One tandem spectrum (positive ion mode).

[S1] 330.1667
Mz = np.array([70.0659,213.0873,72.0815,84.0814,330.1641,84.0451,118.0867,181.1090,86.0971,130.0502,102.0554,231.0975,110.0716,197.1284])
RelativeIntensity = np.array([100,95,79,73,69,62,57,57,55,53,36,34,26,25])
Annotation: Low-mass fragments fit 130.0502 C5H8NO3+, 118.0867 C5H12NO2+, 110.0716 C5H8N3+, 102.0554 C4H8NO2+, 86.0971 C5H12N+, 84.0814 C5H10N+, 84.0451 C4H6NO+. Often a marker: 110.0716 (histidine immonium), 86.0971 (leucine or isoleucine immonium), 84.0814 (lysine or pipecolate immonium); isomers are possible. RT 124 s.

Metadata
Organism: Streptomyces clavuligerus
Strain: ATCC 27064
Project: Streptomyces clavuligerus Lab
Keywords: Specialized metabolites
